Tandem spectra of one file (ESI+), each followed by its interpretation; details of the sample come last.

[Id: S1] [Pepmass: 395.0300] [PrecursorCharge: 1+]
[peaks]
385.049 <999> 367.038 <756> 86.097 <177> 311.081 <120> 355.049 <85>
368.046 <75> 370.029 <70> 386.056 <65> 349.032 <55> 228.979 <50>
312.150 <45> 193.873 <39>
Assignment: Neutral losses: CO to 367.038. Formula: undetermined. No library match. Eluted at 181 s.

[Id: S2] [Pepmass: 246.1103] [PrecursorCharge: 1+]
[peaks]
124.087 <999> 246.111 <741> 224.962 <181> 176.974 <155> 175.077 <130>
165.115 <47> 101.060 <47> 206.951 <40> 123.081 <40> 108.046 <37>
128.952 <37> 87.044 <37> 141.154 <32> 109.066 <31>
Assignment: Candidate ion formulas, none certain: C14H16NO3+ (score 0.58, explains 65%). The first would be C14H15NO3 as [M+H]+. If C14H16NO3+: fragment formulas: 175.077 C11H11O2+, 101.060 C5H9O2+. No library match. Eluted at 181 s.

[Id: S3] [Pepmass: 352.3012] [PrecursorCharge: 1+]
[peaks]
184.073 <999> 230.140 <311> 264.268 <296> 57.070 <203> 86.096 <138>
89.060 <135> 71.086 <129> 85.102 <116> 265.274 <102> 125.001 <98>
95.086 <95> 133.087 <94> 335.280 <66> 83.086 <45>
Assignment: Formula: undetermined. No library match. Eluted at 306 s.

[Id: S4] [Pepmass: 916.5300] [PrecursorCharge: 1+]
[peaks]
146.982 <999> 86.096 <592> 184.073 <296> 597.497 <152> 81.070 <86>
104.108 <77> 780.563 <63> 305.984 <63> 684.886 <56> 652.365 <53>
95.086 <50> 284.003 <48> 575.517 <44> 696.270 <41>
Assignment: Formula: undetermined. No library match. Eluted at 312 s.

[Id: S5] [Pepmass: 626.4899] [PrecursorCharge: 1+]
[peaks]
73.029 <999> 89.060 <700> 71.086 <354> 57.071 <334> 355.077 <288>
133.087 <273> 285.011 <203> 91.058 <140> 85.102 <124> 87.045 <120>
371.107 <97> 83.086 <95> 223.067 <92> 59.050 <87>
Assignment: Formula: undetermined. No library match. Eluted at 348 s.

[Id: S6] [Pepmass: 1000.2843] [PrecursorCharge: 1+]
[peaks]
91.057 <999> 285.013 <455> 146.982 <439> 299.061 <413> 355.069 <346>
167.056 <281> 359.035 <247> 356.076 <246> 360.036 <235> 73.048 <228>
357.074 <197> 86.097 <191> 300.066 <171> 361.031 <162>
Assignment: Likely siloxane background ion. Estimated probability 0.95. Eluted at 356 s.

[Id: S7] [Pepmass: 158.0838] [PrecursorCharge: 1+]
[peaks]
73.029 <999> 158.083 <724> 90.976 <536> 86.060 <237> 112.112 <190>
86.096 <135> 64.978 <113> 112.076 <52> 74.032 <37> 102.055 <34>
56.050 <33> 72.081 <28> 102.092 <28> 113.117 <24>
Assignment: Formula: undetermined. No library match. Eluted at 362 s.

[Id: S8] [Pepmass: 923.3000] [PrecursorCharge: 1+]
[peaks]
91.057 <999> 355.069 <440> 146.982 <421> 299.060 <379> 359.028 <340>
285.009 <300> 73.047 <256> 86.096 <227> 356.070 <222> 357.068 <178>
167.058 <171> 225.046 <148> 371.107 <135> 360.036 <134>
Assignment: Likely siloxane background ion. Estimated probability 0.95. Eluted at 376 s.

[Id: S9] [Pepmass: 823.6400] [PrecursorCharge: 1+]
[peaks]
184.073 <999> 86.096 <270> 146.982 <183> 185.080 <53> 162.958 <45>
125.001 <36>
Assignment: A weak lead: PC O-40:5, C48H88NO7P, [M+H]+. What was isolated is the M+1 isotope of that ion. Estimated probability 0.61. Eluted at 377 s.

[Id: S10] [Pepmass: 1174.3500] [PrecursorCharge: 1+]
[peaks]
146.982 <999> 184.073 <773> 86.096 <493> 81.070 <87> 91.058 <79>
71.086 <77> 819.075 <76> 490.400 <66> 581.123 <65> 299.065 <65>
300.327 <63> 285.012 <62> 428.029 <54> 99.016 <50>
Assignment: Formula: undetermined. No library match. Eluted at 390 s.

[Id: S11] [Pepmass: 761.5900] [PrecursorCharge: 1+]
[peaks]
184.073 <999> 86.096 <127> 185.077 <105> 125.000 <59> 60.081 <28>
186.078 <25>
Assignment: A weak lead: PC 34:1, C42H82NO8P, [M+H]+. What was isolated is the M+1 isotope of that ion. Estimated probability 0.54. Eluted at 402 s.

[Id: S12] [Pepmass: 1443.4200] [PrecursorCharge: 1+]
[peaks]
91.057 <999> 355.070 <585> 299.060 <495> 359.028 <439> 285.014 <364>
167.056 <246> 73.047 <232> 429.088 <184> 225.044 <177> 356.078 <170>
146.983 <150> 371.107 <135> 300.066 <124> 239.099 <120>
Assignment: Likely siloxane background ion. Estimated probability 0.95. Eluted at 405 s.

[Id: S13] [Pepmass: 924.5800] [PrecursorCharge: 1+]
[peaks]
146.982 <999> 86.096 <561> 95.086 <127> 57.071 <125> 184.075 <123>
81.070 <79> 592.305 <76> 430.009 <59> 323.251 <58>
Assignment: Formula: undetermined. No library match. Eluted at 425 s.

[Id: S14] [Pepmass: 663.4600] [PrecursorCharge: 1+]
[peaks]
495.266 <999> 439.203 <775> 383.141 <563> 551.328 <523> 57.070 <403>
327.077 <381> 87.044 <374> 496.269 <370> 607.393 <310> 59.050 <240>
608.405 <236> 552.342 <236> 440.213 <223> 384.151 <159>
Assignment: [M+H]+ of C42H63O4P; best candidate, uncertain: Tris(2,4-di-tert-butylphenyl)phosphate, CC(C)(C)c1ccc(OP(=O)(Oc2ccc(C(C)(C)C)cc2C(C)(C)C)Oc2ccc(C(C)(C)C)cc2C(C)(C)C)c(C(C)(C)C)c1. Estimated probability 0.62. Eluted at 434 s.
Fragment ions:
  57.070 C4H9+
  59.050 C3H7O+
  327.077 C18H16O4P+
  383.141 C22H24O4P+
  439.203 C26H32O4P+
  495.266 C30H40O4P+
  551.328 C34H48O4P+
  607.393 C38H56O4P+ (loss of C4H8)
Candidates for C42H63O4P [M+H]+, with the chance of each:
  Tris(2,4-di-tert-butylphenyl)phosphate, CC(C)(C)c1ccc(OP(=O)(Oc2ccc(C(C)(C)C)cc2C(C)(C)C)Oc2ccc(C(C)(C)C)cc2C(C)(C)C)c(C(C)(C)C)c1 (62%)
  something else (38%)

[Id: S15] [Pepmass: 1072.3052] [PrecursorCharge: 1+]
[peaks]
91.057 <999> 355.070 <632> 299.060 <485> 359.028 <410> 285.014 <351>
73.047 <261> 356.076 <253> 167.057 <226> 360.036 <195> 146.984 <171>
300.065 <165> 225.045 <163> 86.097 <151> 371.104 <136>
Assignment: Likely siloxane background ion. Estimated probability 0.95. Eluted at 450 s.

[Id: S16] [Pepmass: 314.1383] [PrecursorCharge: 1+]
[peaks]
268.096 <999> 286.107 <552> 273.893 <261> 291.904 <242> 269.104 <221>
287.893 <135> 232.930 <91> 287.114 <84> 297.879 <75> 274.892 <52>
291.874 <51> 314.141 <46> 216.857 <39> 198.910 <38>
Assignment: Tentatively Coumarin 314, CCOC(=O)c1cc2cc3c4c(c2oc1=O)CCCN4CCC3 or a related isomer (C18H19NO4, [M+H]+). Estimated probability 0.57. Eluted at 497 s.
Fragment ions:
  268.096 C16H14NO3+ (loss of C2H6O)
  286.107 C16H16NO4+ (loss of C2H4)
  314.141 C18H20NO4+ precursor
Candidates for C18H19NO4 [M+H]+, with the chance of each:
  Coumarin 314, CCOC(=O)c1cc2cc3c4c(c2oc1=O)CCCN4CCC3 (42%)
  something else (58%)

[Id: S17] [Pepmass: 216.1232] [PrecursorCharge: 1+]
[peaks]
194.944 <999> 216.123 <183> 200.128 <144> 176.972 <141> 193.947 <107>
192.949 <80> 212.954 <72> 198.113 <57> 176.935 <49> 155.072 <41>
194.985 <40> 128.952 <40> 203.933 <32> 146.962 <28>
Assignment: Tentative composition C10H18NO4+. This spectrum alone may not be enough to confirm it. Some main peaks are unassigned, so the spectrum may be mixed. Eluted at 525 s.

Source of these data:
Mass spectrometer: Q Exactive
Preparation in this study: C18 reversed-phase UHPLC on a Thermo Q Exactive, positive polarity LC-MS/MS acquisition.
Run type: standard
Method: C18 RP-UHPLC, positive mode, Q Exactive
Study: ONR HumanStudy
